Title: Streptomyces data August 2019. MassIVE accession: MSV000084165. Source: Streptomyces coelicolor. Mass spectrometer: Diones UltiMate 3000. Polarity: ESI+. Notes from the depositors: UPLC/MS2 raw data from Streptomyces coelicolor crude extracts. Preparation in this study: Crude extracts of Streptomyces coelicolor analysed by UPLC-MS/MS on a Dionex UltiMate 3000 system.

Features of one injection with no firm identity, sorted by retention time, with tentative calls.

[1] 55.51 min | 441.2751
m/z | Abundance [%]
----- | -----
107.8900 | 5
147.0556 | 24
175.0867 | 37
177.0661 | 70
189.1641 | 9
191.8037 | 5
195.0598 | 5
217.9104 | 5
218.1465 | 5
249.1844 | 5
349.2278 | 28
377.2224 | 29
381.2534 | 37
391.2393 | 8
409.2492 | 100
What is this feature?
Losses from the precursor: CH4O to 409.2492, C2H4O2 to 381.2534. Assigned ions: 189.1641 C14H21+, 177.0661 C9H9N2O2+, 175.0867 C10H11N2O+, 147.0556 C8H7N2O+. Ion formula probably C26H37N2O4+.

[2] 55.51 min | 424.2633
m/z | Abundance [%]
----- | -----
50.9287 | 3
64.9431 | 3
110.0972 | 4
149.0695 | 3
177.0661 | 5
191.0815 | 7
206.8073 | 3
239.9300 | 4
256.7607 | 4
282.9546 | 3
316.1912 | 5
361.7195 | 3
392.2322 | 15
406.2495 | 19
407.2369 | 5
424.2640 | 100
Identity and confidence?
Losses from the precursor: NH3 to 407.2369. Fragments with one fitting formula: 110.0972 C7H12N+.

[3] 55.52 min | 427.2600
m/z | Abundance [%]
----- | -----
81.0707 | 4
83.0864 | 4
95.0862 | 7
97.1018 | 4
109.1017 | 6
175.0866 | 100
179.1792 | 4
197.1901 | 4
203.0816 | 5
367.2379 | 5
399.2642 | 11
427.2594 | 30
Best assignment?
Ion formula probably C25H35N2O4+. This scan alone may not settle the call.

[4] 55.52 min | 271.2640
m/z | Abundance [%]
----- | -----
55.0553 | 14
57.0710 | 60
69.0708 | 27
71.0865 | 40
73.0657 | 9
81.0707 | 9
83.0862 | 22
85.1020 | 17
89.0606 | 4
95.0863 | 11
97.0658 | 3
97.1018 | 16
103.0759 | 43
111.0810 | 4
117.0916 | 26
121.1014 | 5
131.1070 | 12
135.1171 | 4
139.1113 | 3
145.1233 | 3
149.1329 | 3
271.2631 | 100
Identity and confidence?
Fragments with one fitting formula: 117.0916 C6H13O2+, 103.0759 C5H11O2+, 69.0708 C5H9+.

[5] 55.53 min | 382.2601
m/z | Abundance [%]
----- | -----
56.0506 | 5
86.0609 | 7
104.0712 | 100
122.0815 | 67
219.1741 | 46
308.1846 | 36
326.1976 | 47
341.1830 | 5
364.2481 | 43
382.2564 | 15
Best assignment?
Losses from the precursor: C4H8 to 326.1976. Tentative formulas, best first: C21H36NO5+, score 0.96. Top candidate: [M+H]+ of C21H35NO5. Under C21H36NO5+: peaks explained: 326.1976 C17H28NO5+, 122.0815 C4H12NO3+, 104.0712 C4H10NO2+, 86.0609 C4H8NO+, 56.0506 C3H6N+.

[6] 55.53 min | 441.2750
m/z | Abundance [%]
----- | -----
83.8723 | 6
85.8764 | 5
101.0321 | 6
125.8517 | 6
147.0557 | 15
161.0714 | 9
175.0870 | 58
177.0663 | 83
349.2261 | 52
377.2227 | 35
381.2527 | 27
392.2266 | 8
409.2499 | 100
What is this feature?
Losses from the precursor: CH4O to 409.2499. Peaks explained: 409.2499 C25H33N2O3+, 177.0663 C9H9N2O2+, 175.0870 C10H11N2O+, 161.0714 C9H9N2O+, 147.0557 C8H7N2O+. Ion formula probably C26H37N2O4+.

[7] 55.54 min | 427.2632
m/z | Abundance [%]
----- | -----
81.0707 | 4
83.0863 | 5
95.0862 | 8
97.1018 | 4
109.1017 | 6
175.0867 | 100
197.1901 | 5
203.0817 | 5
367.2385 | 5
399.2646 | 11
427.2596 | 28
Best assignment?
Fragments with one fitting formula: 109.1017 C8H13+, 95.0862 C7H11+, 83.0863 C6H11+.

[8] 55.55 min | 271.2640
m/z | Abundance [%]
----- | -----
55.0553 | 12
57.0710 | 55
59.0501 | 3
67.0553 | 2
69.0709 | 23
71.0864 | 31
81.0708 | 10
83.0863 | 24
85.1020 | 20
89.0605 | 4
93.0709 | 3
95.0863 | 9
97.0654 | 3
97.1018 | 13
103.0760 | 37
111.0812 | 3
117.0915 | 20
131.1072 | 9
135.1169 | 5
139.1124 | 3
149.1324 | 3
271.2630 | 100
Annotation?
Fragments with one fitting formula: 103.0760 C5H11O2+, 83.0863 C6H11+, 71.0864 C5H11+.

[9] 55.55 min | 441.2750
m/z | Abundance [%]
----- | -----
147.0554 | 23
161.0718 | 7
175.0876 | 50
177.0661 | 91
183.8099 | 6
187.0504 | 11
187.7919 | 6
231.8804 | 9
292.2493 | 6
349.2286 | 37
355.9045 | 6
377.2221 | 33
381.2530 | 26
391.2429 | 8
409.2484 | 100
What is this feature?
Losses from the precursor: CH4O to 409.2484, C2H4O2 to 381.2530. Main product ions: 349.2286 C23H29N2O+, 177.0661 C9H9N2O2+, 175.0876 C10H11N2O+, 147.0554 C8H7N2O+. Ion formula probably C26H37N2O4+.

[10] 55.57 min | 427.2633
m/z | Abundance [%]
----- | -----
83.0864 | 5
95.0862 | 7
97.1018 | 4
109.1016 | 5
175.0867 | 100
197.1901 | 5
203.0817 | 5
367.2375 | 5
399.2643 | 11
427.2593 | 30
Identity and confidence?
Fragments with one fitting formula: 109.1016 C8H13+, 95.0862 C7H11+, 83.0864 C6H11+.

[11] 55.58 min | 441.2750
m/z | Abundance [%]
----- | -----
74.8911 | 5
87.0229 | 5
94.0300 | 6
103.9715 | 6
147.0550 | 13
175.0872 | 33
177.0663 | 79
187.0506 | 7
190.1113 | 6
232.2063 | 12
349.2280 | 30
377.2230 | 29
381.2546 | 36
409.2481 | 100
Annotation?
Losses from the precursor: CH4O to 409.2481, C2H4O2 to 381.2546. Main product ions: 381.2546 C24H33N2O2+, 177.0663 C9H9N2O2+. Ion formula probably C26H37N2O4+.

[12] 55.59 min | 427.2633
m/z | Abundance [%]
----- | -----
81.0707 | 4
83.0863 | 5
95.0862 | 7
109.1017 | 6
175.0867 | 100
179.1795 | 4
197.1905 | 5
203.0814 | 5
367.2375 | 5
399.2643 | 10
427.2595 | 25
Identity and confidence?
Fragments with one fitting formula: 109.1017 C8H13+, 95.0862 C7H11+.

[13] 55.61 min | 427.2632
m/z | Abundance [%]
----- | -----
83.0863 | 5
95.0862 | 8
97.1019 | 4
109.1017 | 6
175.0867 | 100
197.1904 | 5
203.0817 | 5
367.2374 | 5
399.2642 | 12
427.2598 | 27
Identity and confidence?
Fragments with one fitting formula: 109.1017 C8H13+, 95.0862 C7H11+, 83.0863 C6H11+.

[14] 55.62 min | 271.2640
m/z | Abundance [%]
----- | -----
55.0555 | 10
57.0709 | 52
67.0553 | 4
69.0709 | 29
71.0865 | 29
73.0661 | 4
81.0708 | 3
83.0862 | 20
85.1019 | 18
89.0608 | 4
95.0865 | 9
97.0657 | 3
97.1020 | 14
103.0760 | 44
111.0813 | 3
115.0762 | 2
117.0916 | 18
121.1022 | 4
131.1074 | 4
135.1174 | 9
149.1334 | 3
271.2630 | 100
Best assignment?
Fragments with one fitting formula: 117.0916 C6H13O2+, 103.0760 C5H11O2+, 83.0862 C6H11+.

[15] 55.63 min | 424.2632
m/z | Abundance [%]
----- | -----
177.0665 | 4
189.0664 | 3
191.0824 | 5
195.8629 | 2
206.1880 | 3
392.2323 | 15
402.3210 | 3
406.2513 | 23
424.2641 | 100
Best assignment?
Ion formula probably C25H34N3O3+. This scan alone may not settle the call.

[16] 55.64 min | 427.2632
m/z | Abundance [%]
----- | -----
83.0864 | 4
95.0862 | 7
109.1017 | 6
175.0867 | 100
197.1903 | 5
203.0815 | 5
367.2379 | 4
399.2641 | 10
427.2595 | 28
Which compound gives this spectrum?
Fragments with one fitting formula: 109.1017 C8H13+, 95.0862 C7H11+.

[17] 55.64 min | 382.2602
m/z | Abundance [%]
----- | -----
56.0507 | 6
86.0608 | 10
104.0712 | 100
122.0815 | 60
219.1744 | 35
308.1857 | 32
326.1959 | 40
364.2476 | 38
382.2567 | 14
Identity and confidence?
Fragments with one fitting formula: 122.0815 C4H12NO3+, 104.0712 C4H10NO2+, 86.0608 C4H8NO+.

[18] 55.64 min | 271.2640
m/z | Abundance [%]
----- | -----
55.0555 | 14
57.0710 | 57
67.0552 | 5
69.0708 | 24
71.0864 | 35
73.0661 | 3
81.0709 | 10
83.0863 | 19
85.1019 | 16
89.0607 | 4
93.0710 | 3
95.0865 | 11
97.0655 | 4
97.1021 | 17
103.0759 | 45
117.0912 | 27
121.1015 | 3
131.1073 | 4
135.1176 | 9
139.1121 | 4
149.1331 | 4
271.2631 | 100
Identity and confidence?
Fragments with one fitting formula: 103.0759 C5H11O2+, 71.0864 C5H11+, 69.0708 C5H9+.

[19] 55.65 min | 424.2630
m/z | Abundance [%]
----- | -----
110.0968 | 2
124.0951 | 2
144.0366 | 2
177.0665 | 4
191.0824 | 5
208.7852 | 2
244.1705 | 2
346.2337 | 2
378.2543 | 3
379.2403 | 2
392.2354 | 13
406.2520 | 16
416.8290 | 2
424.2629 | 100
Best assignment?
Losses from the precursor: H2O to 406.2520. Ion formula probably C25H34N3O3+. This scan alone may not settle the call.

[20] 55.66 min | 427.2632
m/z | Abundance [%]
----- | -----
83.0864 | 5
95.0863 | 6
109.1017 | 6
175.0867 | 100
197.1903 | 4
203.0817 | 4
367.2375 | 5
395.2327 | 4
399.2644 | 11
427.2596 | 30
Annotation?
Fragments with one fitting formula: 109.1017 C8H13+, 95.0863 C7H11+, 83.0864 C6H11+.

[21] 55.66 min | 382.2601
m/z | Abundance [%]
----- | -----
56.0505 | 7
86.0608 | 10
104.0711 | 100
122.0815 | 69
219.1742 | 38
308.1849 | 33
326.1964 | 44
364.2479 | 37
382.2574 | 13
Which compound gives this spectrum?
Fragments with one fitting formula: 122.0815 C4H12NO3+, 104.0711 C4H10NO2+, 86.0608 C4H8NO+.

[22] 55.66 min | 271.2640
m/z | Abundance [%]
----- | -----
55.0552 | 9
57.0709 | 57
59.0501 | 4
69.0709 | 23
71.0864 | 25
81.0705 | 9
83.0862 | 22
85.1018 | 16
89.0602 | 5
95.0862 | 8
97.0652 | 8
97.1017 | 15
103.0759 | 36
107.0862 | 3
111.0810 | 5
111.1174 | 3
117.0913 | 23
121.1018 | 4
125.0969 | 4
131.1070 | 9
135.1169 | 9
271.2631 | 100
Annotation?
Fragments with one fitting formula: 117.0913 C6H13O2+, 103.0759 C5H11O2+, 71.0864 C5H11+.
